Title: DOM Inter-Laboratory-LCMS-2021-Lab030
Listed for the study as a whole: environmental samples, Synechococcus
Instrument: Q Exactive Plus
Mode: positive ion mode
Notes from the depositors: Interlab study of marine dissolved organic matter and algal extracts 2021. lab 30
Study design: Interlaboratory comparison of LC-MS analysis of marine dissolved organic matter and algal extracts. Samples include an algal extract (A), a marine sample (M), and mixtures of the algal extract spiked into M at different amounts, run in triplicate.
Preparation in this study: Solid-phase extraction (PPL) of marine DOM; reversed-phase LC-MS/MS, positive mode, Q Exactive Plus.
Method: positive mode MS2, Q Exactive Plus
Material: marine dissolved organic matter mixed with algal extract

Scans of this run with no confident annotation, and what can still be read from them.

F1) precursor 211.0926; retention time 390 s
151.111 (100), 133.100 (40), 193.121 (39), 211.093 (37, C9H16NaO4+ (precursor)), 151.075 (37, C9H11O2+ (loss of H5NaO2)), 81.069 (27, C6H9+), 179.106 (23), 87.044 (20, C4H7O2+), 137.059 (19, C8H9O2+ (loss of CH7NaO2)), 107.085 (18, C8H11+), 179.069 (18), 123.080 (17, C8H11O+ (loss of CH5NaO3)), 135.080 (17, C9H11O+ (loss of H5NaO3)), 109.064 (16, C7H9O+), 95.085 (16, C7H11+), 165.127 (15), 147.116 (15), 115.038 (14, C5H7O3+ (loss of C4H9NaO))
Interpretation: Ion C9H16NaO4+, likely [M+Na]+ of C9H16O4; structure open.

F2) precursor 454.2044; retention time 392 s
419.161 (100), 405.152 (85, C21H25O8+ (loss of CH7NO)), 437.178 (82, C22H29O9+ (loss of NH3)), 72.054 (78), 359.146 (72, C20H23O6+ (loss of C2H9NO3)), 387.140 (68), 341.137 (46, C20H21O5+), 327.121 (44, C19H19O5+), 345.131 (44, C19H21O6+), 419.210 (42), 271.132 (40, C17H19O3+), 391.173 (39, C21H27O7+ (loss of CH5NO2)), 377.159 (39), 299.126 (38), 257.116 (36, C16H17O3+), 401.203 (36, C19H31NO8+•), 422.184 (35), 373.162 (33, C21H25O6+ (loss of CH7NO3))
Interpretation: Ion formula C22H32NO9+; adduct and structure open.

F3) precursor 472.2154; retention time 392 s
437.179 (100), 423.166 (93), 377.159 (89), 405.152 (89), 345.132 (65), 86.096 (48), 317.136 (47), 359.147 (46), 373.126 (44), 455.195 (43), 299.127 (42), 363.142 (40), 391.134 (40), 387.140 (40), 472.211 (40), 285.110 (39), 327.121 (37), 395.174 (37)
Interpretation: Ion formula C22H34NO10+; adduct and structure open.

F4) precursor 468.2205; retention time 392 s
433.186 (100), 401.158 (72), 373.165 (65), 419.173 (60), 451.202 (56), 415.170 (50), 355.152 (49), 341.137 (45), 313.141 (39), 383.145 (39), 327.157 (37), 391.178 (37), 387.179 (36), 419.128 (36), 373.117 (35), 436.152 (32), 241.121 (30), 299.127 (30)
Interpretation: Ion C23H34NO9+, likely [M+NH4]+ of C23H30O9; structure open.

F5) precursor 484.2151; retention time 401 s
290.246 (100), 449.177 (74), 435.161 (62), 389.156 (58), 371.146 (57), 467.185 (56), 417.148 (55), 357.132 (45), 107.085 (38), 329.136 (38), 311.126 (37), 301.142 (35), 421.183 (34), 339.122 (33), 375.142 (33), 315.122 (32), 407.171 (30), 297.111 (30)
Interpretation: Ion formula C23H34NO10+; adduct and structure open.

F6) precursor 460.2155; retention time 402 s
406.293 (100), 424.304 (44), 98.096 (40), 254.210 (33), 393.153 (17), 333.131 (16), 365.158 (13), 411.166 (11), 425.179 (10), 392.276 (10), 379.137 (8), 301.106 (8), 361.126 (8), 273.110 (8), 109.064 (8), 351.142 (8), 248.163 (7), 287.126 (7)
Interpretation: Ion formula C21H34NO10+; adduct and structure open. Another ion of the same compound would help confirm this.

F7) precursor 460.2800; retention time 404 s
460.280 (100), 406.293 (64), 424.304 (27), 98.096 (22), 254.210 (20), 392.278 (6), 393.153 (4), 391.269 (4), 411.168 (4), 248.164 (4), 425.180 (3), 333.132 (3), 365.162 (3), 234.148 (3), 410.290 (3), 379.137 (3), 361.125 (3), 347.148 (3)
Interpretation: Precursor loses HCl to 424.304. Low-mass fragments fit 98.096 C6H12N+.

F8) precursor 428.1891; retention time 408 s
379.134 (100), 361.163 (72), 393.194 (71), 333.131 (64, C18H21O6+ (loss of C2H9NO3)), 411.156 (56), 351.141 (51, C18H23O7+ (loss of C2H7NO2)), 333.168 (50, C19H25O5+ (loss of CH5NO4)), 361.125 (49), 315.158 (48, C19H23O4+), 291.121 (47, C16H19O5+), 393.141 (47), 319.116 (40, C17H19O6+), 379.175 (38), 273.112 (38), 301.142 (37, C18H21O4+), 301.106 (36, C17H17O5+), 305.137 (34, C17H21O5+), 315.121 (33, C18H19O5+)
Interpretation: Ion C20H30NO9+, likely [M+NH4]+ of C20H26O9; structure open.

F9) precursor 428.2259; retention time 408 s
379.136 (100), 393.189 (82, C21H29O7+ (loss of H2O + NH3)), 333.131 (72, C18H21O6+ (loss of C3H13NO2)), 361.163 (70, C20H25O6+ (loss of CH9NO2)), 393.151 (67), 411.156 (64), 333.168 (62, C19H25O5+ (loss of C2H9NO3)), 351.141 (62, C18H23O7+ (loss of C3H11NO)), 315.157 (60, C19H23O4+), 273.110 (57), 301.142 (54, C18H21O4+), 319.116 (53), 361.125 (53), 379.174 (50), 365.157 (49, C19H25O7+ (loss of C2H9NO)), 301.105 (47), 291.121 (46), 305.137 (42)
Interpretation: Ion C21H34NO8+, likely [M+NH4]+ of C21H30O8; structure open.

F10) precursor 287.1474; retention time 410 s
185.116 (100, C10H17O3+), 153.090 (52, C9H13O2+), 103.038 (40, C4H7O3+), 107.085 (25, C8H11+), 125.095 (25, C8H13O+), 139.075 (24, C8H11O2+), 98.984 (23), 177.090 (21, C11H13O2+), 63.000 (21), 135.080 (19, C9H11O+), 117.054 (19, C5H9O3+), 124.999 (18), 109.101 (18, C8H13+), 57.034 (16, C3H5O+), 195.101 (15, C11H15O3+ (loss of C3H8O3)), 224.965 (14), 181.085 (14, C10H13O3+), 115.075 (13, C6H11O2+)
Interpretation: Ion C14H23O6+, likely [M+H]+ of C14H22O6; structure open.

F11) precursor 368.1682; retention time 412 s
336.143 (100, C17H22NO6+ (loss of CH4O)), 101.059 (93, C5H9O2+), 294.132 (46, C15H20NO5+ (loss of C3H6O2)), 308.148 (43, C16H22NO5+ (loss of C2H4O2)), 333.168 (32), 304.116 (31, C16H18NO5+ (loss of C2H8O2)), 351.179 (27), 234.111 (27, C13H16NO3+), 262.106 (26, C14H16NO4+), 276.122 (25, C15H18NO4+ (loss of C3H8O3)), 368.170 (18, C18H26NO7+ (precursor)), 319.153 (17), 230.079 (15), 351.141 (15, C18H23O7+ (loss of NH3)), 273.147 (14, C17H21O3+ (loss of CH5NO4)), 305.173 (13), 202.084 (12, C12H12NO2+), 59.049 (12, C3H7O+)
Interpretation: Ion C18H26NO7+, likely [M+H]+ of C18H25NO7; structure open.

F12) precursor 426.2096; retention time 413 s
391.172 (100), 377.158 (87, C20H25O7+ (loss of CH7NO)), 331.152 (84, C19H23O5+ (loss of C2H9NO3)), 359.147 (72, C20H23O6+ (loss of CH9NO2)), 409.186 (70), 71.986 (59), 317.137 (53, C18H21O5+), 271.132 (47), 313.142 (47, C19H21O4+), 363.179 (38, C20H27O6+ (loss of CH5NO2)), 299.126 (37, C18H19O4+), 349.162 (34, C19H25O6+ (loss of C2H7NO2)), 349.127 (32, C18H21O7+ (loss of C3H11NO)), 303.158 (31, C18H23O4+), 285.147 (31, C18H21O3+), 257.117 (28), 373.161 (28), 59.049 (27, C3H7O+)
Interpretation: Ion C21H32NO8+, likely [M+NH4]+ of C21H28O8; structure open.

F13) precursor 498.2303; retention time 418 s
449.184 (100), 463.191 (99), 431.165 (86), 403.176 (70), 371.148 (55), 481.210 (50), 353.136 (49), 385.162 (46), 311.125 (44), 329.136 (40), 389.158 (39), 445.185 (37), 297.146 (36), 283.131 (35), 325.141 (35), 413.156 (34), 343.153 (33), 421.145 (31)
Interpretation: Ion C24H36NO10+, likely [M+NH4]+ of C24H32O10; structure open.

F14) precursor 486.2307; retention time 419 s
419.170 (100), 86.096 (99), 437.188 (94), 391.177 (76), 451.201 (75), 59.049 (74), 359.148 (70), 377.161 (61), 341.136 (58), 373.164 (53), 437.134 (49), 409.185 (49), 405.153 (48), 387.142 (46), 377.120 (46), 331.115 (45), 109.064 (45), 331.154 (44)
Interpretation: Ion formula C23H36NO10+; adduct and structure open.

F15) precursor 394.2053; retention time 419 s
69.033 (100, C4H5O+), 155.069 (32, C8H11O3+), 87.044 (28, C4H7O2+), 173.080 (26, C8H13O4+), 101.059 (19, C5H9O2+), 377.153 (17), 359.183 (17), 72.025 (17), 205.105 (15, C9H17O5+), 119.069 (15, C5H11O3+), 377.200 (15), 359.145 (13), 345.130 (11), 331.152 (11), 362.158 (11), 291.143 (9, C13H23O7+), 299.162 (8), 59.049 (8, C3H7O+)
Interpretation: Ion C17H32NO9+, likely [M+NH4]+ of C17H28O9; structure open.

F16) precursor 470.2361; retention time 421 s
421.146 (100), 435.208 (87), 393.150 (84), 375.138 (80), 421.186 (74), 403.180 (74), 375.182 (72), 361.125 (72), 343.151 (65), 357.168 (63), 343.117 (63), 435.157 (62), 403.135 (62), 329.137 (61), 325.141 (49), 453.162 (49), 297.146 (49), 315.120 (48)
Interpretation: Ion C23H36NO9+, likely [M+NH4]+ of C23H32O9; structure open. Much of the strong signal is not assigned to this ion.

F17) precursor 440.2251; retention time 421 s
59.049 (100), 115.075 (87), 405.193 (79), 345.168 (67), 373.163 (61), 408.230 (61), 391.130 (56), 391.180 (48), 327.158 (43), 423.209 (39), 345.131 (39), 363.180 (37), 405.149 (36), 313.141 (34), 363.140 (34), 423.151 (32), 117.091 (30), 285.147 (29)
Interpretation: Ion C22H34NO8+, likely [M+NH4]+ of C22H30O8; structure open.

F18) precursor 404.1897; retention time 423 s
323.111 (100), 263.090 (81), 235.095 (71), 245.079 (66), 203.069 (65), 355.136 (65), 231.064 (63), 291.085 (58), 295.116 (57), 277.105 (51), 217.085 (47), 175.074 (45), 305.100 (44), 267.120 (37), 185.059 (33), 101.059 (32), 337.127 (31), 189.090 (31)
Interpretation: Likely calcium adduct ion: CaC12H34N3O9+.

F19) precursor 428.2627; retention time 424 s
165.090 (100, C10H13O2+), 428.263 (75, C22H38NO7+ (precursor)), 255.120 (32), 95.049 (28, C6H7O+), 137.095 (27, C9H13O+), 196.169 (26, C12H22NO+), 156.137 (24, C9H18NO+), 125.059 (22, C7H9O2+), 410.252 (22, C22H36NO6+ (loss of H2O)), 97.064 (22, C6H9O+), 215.089 (21, C10H15O5+), 393.194 (16), 95.085 (16, C7H11+), 379.135 (16), 379.173 (15), 361.165 (15), 333.168 (14, C19H25O5+ (loss of C3H13NO2)), 83.049 (13, C5H7O+)
Interpretation: Ion formula probably C22H38NO7+.

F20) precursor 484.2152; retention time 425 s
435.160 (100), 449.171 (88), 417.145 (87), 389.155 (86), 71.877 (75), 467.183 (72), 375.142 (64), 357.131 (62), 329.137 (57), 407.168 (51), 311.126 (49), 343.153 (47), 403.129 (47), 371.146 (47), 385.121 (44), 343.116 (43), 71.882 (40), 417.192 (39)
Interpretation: Ion C23H34NO10+, likely [M+NH4]+ of C23H30O10; structure open.

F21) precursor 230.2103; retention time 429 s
170.125 (100), 177.163 (85, C13H21+ (loss of 2 H2O + NH3)), 195.173 (63, C13H23O+ (loss of H2O + NH3)), 69.070 (57, C5H9+), 97.101 (53, C7H13+), 121.100 (51, C9H13+), 83.085 (47, C6H11+), 95.085 (45, C7H11+), 135.116 (37, C10H15+ (loss of C3H13NO2)), 212.200 (35, C13H26NO+ (loss of H2O)), 81.069 (34, C6H9+), 138.099 (33), 152.114 (30), 180.109 (29), 57.070 (25, C4H9+), 125.095 (25, C8H13O+), 107.085 (24, C8H11+), 97.064 (24, C6H9O+)
Interpretation: Ion C13H28NO2+, likely [M+H]+ of C13H27NO2; structure open. Likely class: Fatty Acyls.
Ranked candidates for C13H27NO2 [M+H]+: NC(=O)CCCCCCCCCCCCO (in silico), p=7%; 13-amino-tridecanoic acid, NCCCCCCCCCCCCC(=O)O, p=5%; 12-aminotridecanoic acid, CC(N)CCCCCCCCCCC(=O)O, p=5%; not listed, p=83%

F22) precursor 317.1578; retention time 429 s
243.121 (100, C12H19O5+ (loss of C3H6O2)), 141.054 (82, C7H9O3+), 187.059 (78, C8H11O5+), 159.064 (31, C7H11O4+), 257.137 (25, C13H21O5+ (loss of C2H4O2)), 57.070 (19, C4H9+), 285.132 (16, C14H21O6+ (loss of CH4O)), 157.121 (15, C9H17O2+), 197.116 (15, C11H17O3+), 239.124 (13), 97.064 (12, C6H9O+), 225.110 (12, C12H17O4+ (loss of C3H8O3)), 123.043 (10, C7H7O2+), 139.075 (9, C8H11O2+), 257.114 (8), 299.162 (7), 155.069 (7, C8H11O3+), 183.064 (7, C9H11O4+)
Interpretation: Ion C15H25O7+, likely [M+H]+ of C15H24O7; structure open.

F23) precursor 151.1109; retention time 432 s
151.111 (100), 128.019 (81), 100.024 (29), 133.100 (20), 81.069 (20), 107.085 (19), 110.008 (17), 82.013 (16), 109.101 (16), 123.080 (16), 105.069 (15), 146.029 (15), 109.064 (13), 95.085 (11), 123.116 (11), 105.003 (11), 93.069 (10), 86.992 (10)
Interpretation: Ion formula C10H15O+; adduct and structure open.

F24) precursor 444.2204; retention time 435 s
395.172 (100), 377.158 (88, C20H25O7+ (loss of CH9NO2)), 409.185 (85), 317.136 (70, C18H21O5+), 349.163 (63, C19H25O6+ (loss of C2H9NO3)), 335.147 (54, C18H23O6+), 395.129 (52), 345.132 (50, C19H21O6+ (loss of C2H13NO3)), 303.121 (45), 335.110 (42), 271.130 (41), 363.140 (40), 367.176 (39), 444.217 (36, C21H34NO9+ (precursor)), 331.152 (36, C19H23O5+), 109.064 (36, C7H9O+), 299.127 (35, C18H19O4+), 359.146 (35)
Interpretation: Ion C21H34NO9+, likely [M+NH4]+ of C21H30O9; structure open.

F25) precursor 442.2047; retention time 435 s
393.149 (100), 347.147 (95, C19H23O6+ (loss of C2H9NO3)), 375.139 (83), 407.160 (78), 365.158 (70, C19H25O7+ (loss of C2H7NO2)), 315.121 (65, C18H19O5+), 333.131 (64, C18H21O6+), 375.184 (58), 305.137 (57, C17H21O5+), 425.174 (54), 407.207 (51), 361.124 (49), 379.173 (48, C20H27O7+ (loss of CH5NO2)), 347.185 (48), 389.199 (47), 287.126 (47), 393.190 (45), 273.111 (44)
Interpretation: Ion formula probably C21H32NO9+. The call may need more than this one scan.
